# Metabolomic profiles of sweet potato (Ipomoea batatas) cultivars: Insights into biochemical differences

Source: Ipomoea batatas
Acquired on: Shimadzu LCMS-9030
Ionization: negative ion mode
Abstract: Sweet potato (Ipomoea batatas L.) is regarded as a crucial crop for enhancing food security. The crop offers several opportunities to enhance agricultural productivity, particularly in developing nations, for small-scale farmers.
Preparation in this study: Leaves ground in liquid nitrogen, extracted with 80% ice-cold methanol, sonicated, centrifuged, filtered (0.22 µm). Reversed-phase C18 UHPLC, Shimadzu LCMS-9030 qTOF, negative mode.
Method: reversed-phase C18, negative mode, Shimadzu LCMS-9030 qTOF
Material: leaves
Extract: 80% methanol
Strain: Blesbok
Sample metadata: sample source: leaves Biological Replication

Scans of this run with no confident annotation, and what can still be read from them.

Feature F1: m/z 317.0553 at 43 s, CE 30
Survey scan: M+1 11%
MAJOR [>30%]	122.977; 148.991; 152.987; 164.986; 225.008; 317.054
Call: Likely formula C9H18O10S ([M-H]-, ion C9H17O10S-). Confidence 0.73.
Assigned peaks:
  317.054 C9H17O10S- (precursor)
  225.008 C6H9O7S- (C3H8O3 lost)
  164.986 C4H5O5S-
  152.987 C3H5O5S-
  148.991 C4H5O4S-
Possible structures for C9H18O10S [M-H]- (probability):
  35% O=S(=O)(O)CC1OC(OCC(O)CO)C(O)C(O)C1O
  25% O=S(=O)(O)CC1OC(OC(CO)CO)C(O)C(O)C1O
  40% none of these

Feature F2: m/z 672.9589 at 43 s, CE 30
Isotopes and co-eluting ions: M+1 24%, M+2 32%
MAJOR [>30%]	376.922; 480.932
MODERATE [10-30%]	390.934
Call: Reads as inorganic or metal-containing ion. Confidence 0.80.

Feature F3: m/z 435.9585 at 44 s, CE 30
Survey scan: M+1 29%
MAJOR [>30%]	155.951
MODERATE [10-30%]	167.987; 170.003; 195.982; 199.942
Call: Reads as inorganic or metal-containing ion. Confidence 0.80.

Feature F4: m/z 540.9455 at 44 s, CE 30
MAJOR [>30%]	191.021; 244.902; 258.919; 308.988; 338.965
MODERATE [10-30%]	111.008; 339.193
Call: Reads as inorganic or metal-containing ion. Confidence 0.80.

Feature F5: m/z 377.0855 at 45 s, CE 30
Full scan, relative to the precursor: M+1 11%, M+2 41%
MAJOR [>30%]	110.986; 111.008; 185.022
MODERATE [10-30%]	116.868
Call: Best ion formula, uncertain: C11H22O12P-. Confidence 0.71.
Assigned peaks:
  185.022 C4H10O6P-
  111.008 C5H3O3-
  110.986 CH4O4P-

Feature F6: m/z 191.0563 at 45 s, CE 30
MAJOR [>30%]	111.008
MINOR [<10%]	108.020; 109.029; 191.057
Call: [M-H]- of C7H12O6; best candidate, uncertain: Quinic acid, O=C(O)C1(O)CC(O)C(O)C(O)C1. Confidence 0.56. The spectrum may be mixed.
Assigned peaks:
  191.057 C7H11O6- (precursor)
  111.008 C5H3O3- (C2H8O3 lost)
Possible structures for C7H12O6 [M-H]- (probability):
  56% Quinic acid, O=C(O)C1(O)CC(O)C(O)C(O)C1
  44% none of these

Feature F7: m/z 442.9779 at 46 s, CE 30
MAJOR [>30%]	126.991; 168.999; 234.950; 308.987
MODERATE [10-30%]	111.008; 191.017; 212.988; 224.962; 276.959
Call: Reads as inorganic or metal-containing ion. This scan alone may not settle the call. Confidence 0.78.

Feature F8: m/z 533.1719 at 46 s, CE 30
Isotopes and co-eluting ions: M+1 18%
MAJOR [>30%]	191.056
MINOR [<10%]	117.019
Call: Best ion formula, uncertain: C19H33O17-. This scan alone may not settle the call. Confidence 0.72.
Assigned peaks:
  191.056 C7H11O6-

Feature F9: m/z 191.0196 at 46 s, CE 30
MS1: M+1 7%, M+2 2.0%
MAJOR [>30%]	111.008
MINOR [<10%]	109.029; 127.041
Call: Tentatively Citric acid, O=C(O)CC(O)(CC(=O)O)C(=O)O or a related isomer (C6H8O7, [M-H]-). Confidence 0.52.
Assigned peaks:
  111.008 C5H3O3- (CH4O4 lost)
Possible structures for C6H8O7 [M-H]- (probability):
  48% Citric acid, O=C(O)CC(O)(CC(=O)O)C(=O)O
  7% Glucaro-1,4-lactone, O=C1OC(C(O)C(=O)O)C(O)C1O
  3% Isocitric acid, O=C(O)CC(C(=O)O)C(O)C(=O)O
  42% none of these

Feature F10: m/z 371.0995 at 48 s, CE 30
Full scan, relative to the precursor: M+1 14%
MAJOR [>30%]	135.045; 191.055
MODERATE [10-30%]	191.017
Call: Likely formula C16H20O10 ([M-H]-, ion C16H19O10-). Likely class: Organooxygen compounds. Confidence 0.91.
Assigned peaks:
  191.055 C7H11O6-
  135.045 C8H7O2-
Possible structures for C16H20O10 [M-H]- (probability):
  25% O=C(CC(O)c1ccc(O)c(O)c1)OC1CC(O)(C(=O)O)CC(O)C1O
  3% O=C(O)C(Cc1ccc(O)c(O)c1)OC1CC(O)(C(=O)O)CC(O)C1O
  72% none of these

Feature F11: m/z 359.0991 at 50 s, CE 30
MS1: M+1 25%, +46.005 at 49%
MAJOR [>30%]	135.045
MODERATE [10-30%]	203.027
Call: Best ion formula, uncertain: C15H19O10-. This scan alone may not settle the call. Confidence 0.81.
Assigned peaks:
  135.045 C8H7O2-

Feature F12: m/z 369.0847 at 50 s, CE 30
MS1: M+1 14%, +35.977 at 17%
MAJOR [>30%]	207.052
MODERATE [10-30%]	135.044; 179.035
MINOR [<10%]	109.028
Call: Likely formula C16H18O10 ([M-H]-, ion C16H17O10-). Confidence 0.83.
Assigned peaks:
  207.052 C7H11O7-
  179.035 C9H7O4-
Possible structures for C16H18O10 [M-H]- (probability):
  21% O=C(C=Cc1ccc(O)c(O)c1)OC1CC(O)(C(=O)O)C(O)C(O)C1O
  9% O=C(C=Cc1ccc(O)c(O)c1)OC1C(O)C(O)CC(O)(C(=O)O)C1O (in silico)
  70% none of these

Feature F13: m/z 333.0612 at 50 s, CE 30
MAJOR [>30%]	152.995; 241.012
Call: Best ion formula, uncertain: C9H18O11P-. This scan alone may not settle the call. Confidence 0.73.
Assigned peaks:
  241.012 C6H10O8P- (C3H8O3 lost)
  152.995 C3H6O5P-
Possible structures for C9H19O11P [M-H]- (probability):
  34% Glycerylphosphoinositol, O=P(O)(OCC(O)CO)OC1C(O)C(O)C(O)C(O)C1O
  66% none of these

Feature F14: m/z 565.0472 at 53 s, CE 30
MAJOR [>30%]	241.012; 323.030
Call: Best ion formula, uncertain: C15H23N2O17P2-. Likely class: Pyrimidine nucleotides. This scan alone may not settle the call. Confidence 0.90.
Assigned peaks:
  241.012 C6H10O8P-

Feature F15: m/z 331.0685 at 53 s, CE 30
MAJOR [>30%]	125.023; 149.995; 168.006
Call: Likely formula C13H16O10 ([M-H]-, ion C13H15O10-). Confidence 0.96.
Assigned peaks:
  168.006 C7H4O5-•

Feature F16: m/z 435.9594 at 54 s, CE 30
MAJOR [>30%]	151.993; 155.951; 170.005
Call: Reads as inorganic or metal-containing ion. This scan alone may not settle the call. Confidence 0.78.

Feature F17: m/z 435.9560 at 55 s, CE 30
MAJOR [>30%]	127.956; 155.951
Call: Reads as inorganic or metal-containing ion. This scan alone may not settle the call. Confidence 0.76.

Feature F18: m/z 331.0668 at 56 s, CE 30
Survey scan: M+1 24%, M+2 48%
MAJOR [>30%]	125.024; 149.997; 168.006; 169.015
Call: Likely formula C13H16O10 ([M-H]-, ion C13H15O10-). Confidence 0.95.
Assigned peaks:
  169.015 C7H5O5-
  168.006 C7H4O5-•
  125.024 C6H5O3-

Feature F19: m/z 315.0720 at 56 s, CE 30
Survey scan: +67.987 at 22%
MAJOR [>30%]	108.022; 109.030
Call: Likely formula C13H16O9 ([M-H]-, ion C13H15O9-). Confidence 0.99.
Assigned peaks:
  109.030 C6H5O2-
  108.022 C6H4O2-•
Possible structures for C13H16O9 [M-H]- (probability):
  7% Protocatechuic acid 4-O-beta-glucoside, O=C(O)c1ccc(OC2OC(CO)C(O)C(O)C2O)c(O)c1
  5% 2,3-dihydroxybenzoic acid 3-O-glucoside, O=C(O)c1cccc(OC2OC(CO)C(O)C(O)C2O)c1O
  4% 1-(3,4-dihydroxybenzoyl)-glucopyranose, O=C(OC1OC(CO)C(O)C(O)C1O)c1ccc(O)c(O)c1
  4% Protocatechuic acid 3-glucoside, O=C(O)c1ccc(O)c(OC2OC(CO)C(O)C(O)C2O)c1
  80% none of these

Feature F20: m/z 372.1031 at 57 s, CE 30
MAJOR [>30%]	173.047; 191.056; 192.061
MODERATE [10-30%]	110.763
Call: Ion formula C16H19O10-; adduct and structure open. The selected precursor is its M+1 isotope peak.

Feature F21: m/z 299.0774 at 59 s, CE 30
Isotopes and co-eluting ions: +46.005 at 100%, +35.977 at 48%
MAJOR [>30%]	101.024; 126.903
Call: Ion formula C13H15O8-; adduct and structure open. This ion alone may not settle the call. Confidence 0.91.
Assigned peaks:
  101.024 C4H5O3-

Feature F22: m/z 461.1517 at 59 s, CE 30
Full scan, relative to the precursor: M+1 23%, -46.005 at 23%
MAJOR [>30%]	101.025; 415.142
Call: Ion formula C16H29O15-; adduct and structure open. This scan alone may not settle the call. Confidence 0.94.
Assigned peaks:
  101.025 C4H5O3-

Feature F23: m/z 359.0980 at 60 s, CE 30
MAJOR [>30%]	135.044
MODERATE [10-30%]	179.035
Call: Likely formula C15H20O10 ([M-H]-, ion C15H19O10-). Confidence 0.82.
Assigned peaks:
  179.035 C9H7O4-
  135.044 C8H7O2-

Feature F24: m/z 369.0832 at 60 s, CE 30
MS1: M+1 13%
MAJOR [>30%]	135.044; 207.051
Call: Likely formula C16H18O10 ([M-H]-, ion C16H17O10-). Confidence 0.83.
Assigned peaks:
  207.051 C7H11O7-
  135.044 C8H7O2-
Possible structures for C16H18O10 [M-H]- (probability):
  21% O=C(C=Cc1ccc(O)c(O)c1)OC1CC(O)(C(=O)O)C(O)C(O)C1O
  9% O=C(C=Cc1ccc(O)c(O)c1)OC1C(O)C(O)CC(O)(C(=O)O)C1O (in silico)
  70% none of these

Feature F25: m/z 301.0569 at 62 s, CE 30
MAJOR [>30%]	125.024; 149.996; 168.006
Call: Likely formula C12H14O9 ([M-H]-, ion C12H13O9-). Confidence 0.98.
Assigned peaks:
  168.006 C7H4O5-•
  125.024 C6H5O3-

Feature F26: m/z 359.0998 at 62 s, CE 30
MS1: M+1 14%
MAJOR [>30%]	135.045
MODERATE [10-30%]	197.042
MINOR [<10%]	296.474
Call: Best ion formula, uncertain: C15H19O10-. Confidence 0.60.
Assigned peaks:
  135.045 C8H7O2-

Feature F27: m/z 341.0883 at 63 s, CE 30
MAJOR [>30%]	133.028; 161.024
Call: Tentatively O=C(C=Cc1ccc(O)c(O)c1)OC1C(O)C(O)OC(CO)C1O or a related isomer (C15H18O9, [M-H]-). Likely class: Cinnamic acids and derivatives. Confidence 0.52. The spectrum may be mixed.
Assigned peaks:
  161.024 C9H5O3-
Possible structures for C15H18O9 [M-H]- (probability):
  8% O=C(C=Cc1ccc(O)c(O)c1)OC1C(O)OC(CO)C(O)C1O
  5% O=C(C=Cc1ccc(O)c(O)c1)OC1C(O)C(O)OC(CO)C1O
  3% Caffeic acid hexoside, O=C(C=Cc1ccc(O)c(O)c1)OC1OC(CO)C(O)C(O)C1O
  84% none of these

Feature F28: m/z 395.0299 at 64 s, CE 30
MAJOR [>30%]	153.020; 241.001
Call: Ion formula C13H15O12S-; adduct and structure open. Confidence 0.99.
Assigned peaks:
  241.001 C6H9O8S-
  153.020 C7H5O4-

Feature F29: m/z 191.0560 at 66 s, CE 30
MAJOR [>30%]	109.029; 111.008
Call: [M-H]- of C7H12O6; best candidate, uncertain: Quinic acid, O=C(O)C1(O)CC(O)C(O)C(O)C1. Confidence 0.56. The spectrum may be mixed.
Assigned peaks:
  111.008 C5H3O3- (C2H8O3 lost)
  109.029 C6H5O2- (CH6O4 lost)
Possible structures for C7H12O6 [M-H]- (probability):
  56% Quinic acid, O=C(O)C1(O)CC(O)C(O)C(O)C1
  44% none of these

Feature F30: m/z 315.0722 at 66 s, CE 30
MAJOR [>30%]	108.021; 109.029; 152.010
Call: Likely formula C13H16O9 ([M-H]-, ion C13H15O9-). Confidence 0.98.
Assigned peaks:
  109.029 C6H5O2-
  108.021 C6H4O2-•
Possible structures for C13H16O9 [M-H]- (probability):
  15% gentisic acid 5-O-beta-glucoside, O=C(O)c1cc(OC2OC(CO)C(O)C(O)C2O)ccc1O
  4% Protocatechuic acid 4-O-beta-glucoside, O=C(O)c1ccc(OC2OC(CO)C(O)C(O)C2O)c(O)c1
  3% 2,3-dihydroxybenzoic acid 3-O-glucoside, O=C(O)c1cccc(OC2OC(CO)C(O)C(O)C2O)c1O
  3% 2,5-dihydroxybenzoic acid 2-O-glucoside, O=C(O)c1cc(O)ccc1OC1OC(CO)C(O)C(O)C1O
  75% none of these

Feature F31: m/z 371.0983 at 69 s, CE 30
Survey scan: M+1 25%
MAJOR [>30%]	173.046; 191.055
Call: Ion formula C16H19O10-; adduct and structure open. This scan alone may not settle the call.

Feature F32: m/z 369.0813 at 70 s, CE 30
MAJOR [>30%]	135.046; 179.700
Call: Likely formula C16H18O10 ([M-H]-, ion C16H17O10-). This scan alone may not settle the call. Confidence 0.86.
Assigned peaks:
  135.046 C8H7O2-
Possible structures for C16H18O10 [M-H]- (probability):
  18% O=C(C=Cc1ccc(O)c(O)c1)OC1CC(O)(C(=O)O)C(O)C(O)C1O
  6% O=C(C=Cc1ccc(O)c(O)c1)OC1C(O)C(O)CC(O)(C(=O)O)C1O (in silico)
  76% none of these

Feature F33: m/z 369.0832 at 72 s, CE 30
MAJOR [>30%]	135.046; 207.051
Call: Likely formula C16H18O10 ([M-H]-, ion C16H17O10-). Confidence 0.83.
Assigned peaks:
  207.051 C7H11O7-
  135.046 C8H7O2-
Possible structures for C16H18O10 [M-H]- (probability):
  21% O=C(C=Cc1ccc(O)c(O)c1)OC1CC(O)(C(=O)O)C(O)C(O)C1O
  9% O=C(C=Cc1ccc(O)c(O)c1)OC1C(O)C(O)CC(O)(C(=O)O)C1O (in silico)
  70% none of these

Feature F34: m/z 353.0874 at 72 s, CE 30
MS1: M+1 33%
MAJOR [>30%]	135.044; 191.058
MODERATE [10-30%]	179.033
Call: [M-H]- of C16H18O9; probably Chlorogenic Acid, O=C(C=Cc1ccc(O)c(O)c1)OC1CC(O)(C(=O)O)CC(O)C1O or a near isomer. Likely class: Cinnamic acids and derivatives. This scan alone may not settle the call. Confidence 0.78.
Assigned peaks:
  135.044 C8H7O2-
Possible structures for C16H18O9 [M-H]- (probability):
  43% Chlorogenic Acid, O=C(C=Cc1ccc(O)c(O)c1)OC1CC(O)(C(=O)O)CC(O)C1O
  5% 1-Caffeoylquinic acid, O=C(C=Cc1ccc(O)c(O)c1)OC1(C(=O)O)CC(O)C(O)C(O)C1
  4% O=C(C=Cc1ccc(O)c(O)c1)OC1CC(O)CC(O)(C(=O)O)C1O
  48% none of these
